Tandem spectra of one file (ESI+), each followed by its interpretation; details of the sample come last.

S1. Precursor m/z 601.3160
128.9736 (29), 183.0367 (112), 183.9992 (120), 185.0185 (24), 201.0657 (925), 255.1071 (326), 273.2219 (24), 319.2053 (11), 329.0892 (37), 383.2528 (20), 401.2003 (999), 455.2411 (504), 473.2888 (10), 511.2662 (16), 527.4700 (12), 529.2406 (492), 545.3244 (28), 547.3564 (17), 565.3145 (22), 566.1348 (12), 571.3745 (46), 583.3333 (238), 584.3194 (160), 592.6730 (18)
Composition C30H49O12+; not identified further. This scan alone may not settle the call. It comes off at 17.9 min.

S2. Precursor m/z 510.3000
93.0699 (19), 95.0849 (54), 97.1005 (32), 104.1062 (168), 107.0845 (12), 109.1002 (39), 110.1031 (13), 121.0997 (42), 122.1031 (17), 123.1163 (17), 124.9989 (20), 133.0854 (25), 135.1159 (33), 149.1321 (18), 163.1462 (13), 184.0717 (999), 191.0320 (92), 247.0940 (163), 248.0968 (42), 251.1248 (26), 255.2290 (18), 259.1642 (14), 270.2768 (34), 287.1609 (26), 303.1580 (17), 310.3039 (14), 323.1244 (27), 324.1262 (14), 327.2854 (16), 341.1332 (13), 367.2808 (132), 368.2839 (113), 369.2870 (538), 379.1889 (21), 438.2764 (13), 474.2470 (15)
Low-mass fragments fit 104.1062 C5H14NO+, 95.0849 C7H11+. Often a marker: 104.1062 (choline); isomers are possible. It comes off at 18.9 min.

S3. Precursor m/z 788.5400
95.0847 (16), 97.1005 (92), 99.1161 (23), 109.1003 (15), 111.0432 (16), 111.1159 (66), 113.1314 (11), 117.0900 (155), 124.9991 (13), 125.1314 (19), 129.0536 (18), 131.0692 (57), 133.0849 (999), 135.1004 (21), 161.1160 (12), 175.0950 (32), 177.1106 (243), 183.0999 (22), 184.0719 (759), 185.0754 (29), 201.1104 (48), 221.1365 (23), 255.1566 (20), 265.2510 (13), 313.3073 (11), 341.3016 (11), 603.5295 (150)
Low-mass fragments fit 133.0849 C6H13O3+, 131.0692 C6H11O3+, 117.0900 C6H13O2+, 111.1159 C8H15+, 97.1005 C7H13+. Often a marker: 133.0849 (polyethylene glycol unit); isomers are possible. It comes off at 22.2 min.

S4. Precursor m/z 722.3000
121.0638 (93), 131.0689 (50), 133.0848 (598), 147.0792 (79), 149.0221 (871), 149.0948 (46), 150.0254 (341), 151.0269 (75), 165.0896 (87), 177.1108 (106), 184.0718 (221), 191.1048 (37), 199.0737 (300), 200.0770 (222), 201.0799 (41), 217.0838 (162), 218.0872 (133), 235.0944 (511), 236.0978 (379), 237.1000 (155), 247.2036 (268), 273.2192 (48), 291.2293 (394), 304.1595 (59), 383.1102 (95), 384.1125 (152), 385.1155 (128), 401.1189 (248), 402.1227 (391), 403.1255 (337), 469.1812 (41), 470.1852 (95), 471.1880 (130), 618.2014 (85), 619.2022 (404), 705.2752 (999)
Precursor loses NH3 to 705.2752. Low-mass fragments fit 133.0848 C6H13O3+, 121.0638 C8H9O+. Often a marker: 133.0848 (polyethylene glycol unit); isomers are possible. It comes off at 16.8 min.

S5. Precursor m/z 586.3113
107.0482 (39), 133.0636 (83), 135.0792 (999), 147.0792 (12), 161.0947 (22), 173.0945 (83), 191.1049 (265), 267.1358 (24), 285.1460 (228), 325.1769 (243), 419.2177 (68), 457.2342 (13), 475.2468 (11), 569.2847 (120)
Tentatively CC(C)(c1ccc(O)cc1)c1ccc(OCC(O)COc2ccc(C(C)(C)c3ccc(OCC4CO4)cc3)cc2)cc1 or a related isomer (C36H40O6, [M+NH4]+). Likely class: Benzene and substituted derivatives. (p = 0.50). It comes off at 15.9 min.
Ranked candidates for C36H40O6 [M+NH4]+: CC(C)(c1ccc(O)cc1)c1ccc(OCC(O)COc2ccc(C(C)(C)c3ccc(OCC4CO4)cc3)cc2)cc1: 0.22; CC1(C)c2ccc(cc2)OCC(O)COc2ccc(cc2)C(C)(C)c2ccc(cc2)OCC(O)COc2ccc1cc2: 0.22; none of these: 0.56
Peak assignments: m/z 569.2847 C36H41O6+ (loss of NH3); m/z 419.2177 C27H31O4+ (loss of C9H13NO2); m/z 325.1769 C21H25O3+; m/z 285.1460 C18H21O3+; m/z 191.1049 C12H15O2+; m/z 173.0945 C12H13O+; m/z 135.0792 C9H11O+; m/z 133.0636 C9H9O+

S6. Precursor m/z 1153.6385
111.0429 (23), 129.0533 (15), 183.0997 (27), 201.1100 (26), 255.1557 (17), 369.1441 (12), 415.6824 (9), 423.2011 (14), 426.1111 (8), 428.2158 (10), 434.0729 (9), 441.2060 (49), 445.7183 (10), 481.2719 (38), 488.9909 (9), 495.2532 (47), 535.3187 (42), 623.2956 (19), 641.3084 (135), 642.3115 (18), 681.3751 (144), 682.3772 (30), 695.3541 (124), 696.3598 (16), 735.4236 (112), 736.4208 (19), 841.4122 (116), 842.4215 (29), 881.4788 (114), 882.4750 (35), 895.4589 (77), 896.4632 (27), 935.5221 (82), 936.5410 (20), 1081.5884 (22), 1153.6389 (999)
Low-mass fragments fit 129.0533 C6H9O3+, 111.0429 C6H7O2+. It comes off at 17.9 min.

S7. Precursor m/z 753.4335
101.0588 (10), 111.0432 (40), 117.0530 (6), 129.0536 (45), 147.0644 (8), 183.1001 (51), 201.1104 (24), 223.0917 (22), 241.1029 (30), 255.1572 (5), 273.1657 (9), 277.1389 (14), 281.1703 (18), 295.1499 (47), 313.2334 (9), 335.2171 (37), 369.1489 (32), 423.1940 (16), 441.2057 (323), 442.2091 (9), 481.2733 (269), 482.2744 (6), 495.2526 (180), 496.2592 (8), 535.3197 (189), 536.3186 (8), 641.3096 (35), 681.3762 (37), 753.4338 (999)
Best ion formula, uncertain: C38H66NaO13+. This ion alone may not settle the call. (p = 0.68). It comes off at 16.4 min.
Peak assignments: m/z 753.4338 C38H66NaO13+ precursor; m/z 681.3762 C34H58NaO12+ (loss of C4H8O); m/z 641.3096 C30H50NaO13+ (loss of C8H16); m/z 535.3197 C28H48NaO8+; m/z 495.2526 C24H40NaO9+; m/z 481.2733 C24H42NaO8+; m/z 441.2057 C20H34NaO9+; m/z 369.1489 C16H26NaO8+; m/z 335.2171 C18H32NaO4+; m/z 295.1499 C14H24NaO5+; m/z 281.1703 C14H26NaO4+; m/z 277.1389 C14H22NaO4+; m/z 241.1029 C10H18NaO5+; m/z 223.0917 C10H16NaO4+; m/z 201.1104 C10H17O4+; m/z 183.1001 C10H15O3+; m/z 129.0536 C6H9O3+; m/z 111.0432 C6H7O2+

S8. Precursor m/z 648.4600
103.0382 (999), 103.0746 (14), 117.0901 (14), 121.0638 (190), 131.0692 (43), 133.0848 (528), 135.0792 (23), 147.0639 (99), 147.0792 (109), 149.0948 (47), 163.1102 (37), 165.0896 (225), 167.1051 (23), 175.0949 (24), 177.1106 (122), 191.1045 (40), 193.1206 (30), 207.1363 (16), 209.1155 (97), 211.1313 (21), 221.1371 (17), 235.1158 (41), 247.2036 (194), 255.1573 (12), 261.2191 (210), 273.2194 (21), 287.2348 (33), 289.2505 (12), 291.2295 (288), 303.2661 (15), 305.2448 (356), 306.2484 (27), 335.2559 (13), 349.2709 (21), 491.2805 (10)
Low-mass fragments fit 147.0639 C6H11O4+, 133.0848 C6H13O3+, 121.0638 C8H9O+, 103.0382 C4H7O3+. Often a marker: 133.0848 (polyethylene glycol unit); isomers are possible. It comes off at 15.9 min.

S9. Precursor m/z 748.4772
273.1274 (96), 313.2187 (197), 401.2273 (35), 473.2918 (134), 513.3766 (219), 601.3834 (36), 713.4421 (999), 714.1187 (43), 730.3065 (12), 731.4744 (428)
Best ion formula, uncertain: C38H70NO13+. This scan alone may not settle the call. (p = 0.83). It comes off at 16.3 min.
Peak assignments: m/z 731.4744 C38H69NO12+•; m/z 713.4421 C38H65O12+ (loss of H2O + NH3); m/z 473.2918 C21H45O11+

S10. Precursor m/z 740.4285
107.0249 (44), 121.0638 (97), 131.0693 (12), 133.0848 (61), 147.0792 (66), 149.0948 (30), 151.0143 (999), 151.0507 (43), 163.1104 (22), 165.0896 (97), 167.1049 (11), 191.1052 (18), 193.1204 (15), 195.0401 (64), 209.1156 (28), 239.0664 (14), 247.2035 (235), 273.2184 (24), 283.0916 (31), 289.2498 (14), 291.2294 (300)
Tentative formulas, best first: C35H67NO13P+, score 0.20. Low-mass fragments fit 133.0848 C6H13O3+, 121.0638 C8H9O+. It comes off at 16.5 min.

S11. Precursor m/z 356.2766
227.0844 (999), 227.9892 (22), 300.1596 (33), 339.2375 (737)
Composition C20H38NO4+; not identified further. This scan alone may not settle the call. Some main peaks are unassigned, so the spectrum may be mixed. It comes off at 17.7 min.

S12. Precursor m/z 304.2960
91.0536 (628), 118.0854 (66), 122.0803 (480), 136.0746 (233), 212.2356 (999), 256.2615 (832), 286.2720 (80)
Low-mass fragments fit 118.0854 C5H12NO2+, 91.0536 C7H7+. Often a marker: 91.0536 (benzyl or tropylium); isomers are possible. It comes off at 19.7 min.

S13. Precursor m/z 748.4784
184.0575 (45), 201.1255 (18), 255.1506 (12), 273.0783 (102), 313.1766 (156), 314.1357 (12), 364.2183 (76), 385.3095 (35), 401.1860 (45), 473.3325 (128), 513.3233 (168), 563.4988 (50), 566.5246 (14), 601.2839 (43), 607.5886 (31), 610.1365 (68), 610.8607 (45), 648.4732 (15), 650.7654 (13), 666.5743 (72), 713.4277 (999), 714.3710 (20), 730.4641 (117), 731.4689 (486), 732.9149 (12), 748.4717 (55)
Best ion formula, uncertain: C38H70NO13+. This scan alone may not settle the call. It comes off at 19.3 min.

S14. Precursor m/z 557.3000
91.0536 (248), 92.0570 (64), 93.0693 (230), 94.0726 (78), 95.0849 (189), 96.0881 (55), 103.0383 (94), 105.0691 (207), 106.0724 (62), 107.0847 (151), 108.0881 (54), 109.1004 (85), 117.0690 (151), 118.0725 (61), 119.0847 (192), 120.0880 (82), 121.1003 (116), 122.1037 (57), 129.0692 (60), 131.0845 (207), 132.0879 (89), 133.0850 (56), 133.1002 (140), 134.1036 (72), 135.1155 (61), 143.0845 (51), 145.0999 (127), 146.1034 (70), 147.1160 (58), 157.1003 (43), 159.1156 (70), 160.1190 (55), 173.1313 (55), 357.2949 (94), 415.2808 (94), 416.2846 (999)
Low-mass fragments fit 173.1313 C13H17+, 159.1156 C12H15+, 147.1160 C11H15+, 145.0999 C11H13+, 143.0845 C11H11+, 135.1155 C10H15+, 133.1002 C10H13+, 133.0850 C6H13O3+, 131.0845 C10H11+, 129.0692 C10H9+, 121.1003 C9H13+, 119.0847 C9H11+, 117.0690 C9H9+, 109.1004 C8H13+, 107.0847 C8H11+, 105.0691 C8H9+, 103.0383 C4H7O3+, 95.0849 C7H11+, 93.0693 C7H9+, 91.0536 C7H7+. Often a marker: 91.0536 (benzyl or tropylium); isomers are possible. It comes off at 16.6 min.

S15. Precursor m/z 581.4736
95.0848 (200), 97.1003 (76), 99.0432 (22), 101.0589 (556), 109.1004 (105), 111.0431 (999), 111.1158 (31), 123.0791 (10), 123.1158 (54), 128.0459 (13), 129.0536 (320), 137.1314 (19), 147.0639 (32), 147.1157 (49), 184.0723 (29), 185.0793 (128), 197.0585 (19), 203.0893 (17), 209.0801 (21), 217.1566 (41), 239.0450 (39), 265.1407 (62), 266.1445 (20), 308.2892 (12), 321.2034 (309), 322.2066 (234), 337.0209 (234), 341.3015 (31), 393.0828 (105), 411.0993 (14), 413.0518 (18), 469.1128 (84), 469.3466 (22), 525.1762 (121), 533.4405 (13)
Tentative formulas, best first: C35H65O6+, score 0.21. Low-mass fragments fit 129.0536 C6H9O3+, 123.1158 C9H15+, 111.0431 C6H7O2+, 109.1004 C8H13+, 101.0589 C5H9O2+, 97.1003 C7H13+, 95.0848 C7H11+. It comes off at 21.5 min.

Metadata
Source: Homo sapiens
Instrument: LTQ Orbitrap Velos
Preparation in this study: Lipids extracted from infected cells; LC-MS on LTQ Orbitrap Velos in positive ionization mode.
Time: 24 h post-infection
Method: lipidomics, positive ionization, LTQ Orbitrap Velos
Strain: 2B4
Material: cells
Treatment: icSARS-CoV delta ORF6 mutant infection
Dose: MOI 5
Dataset: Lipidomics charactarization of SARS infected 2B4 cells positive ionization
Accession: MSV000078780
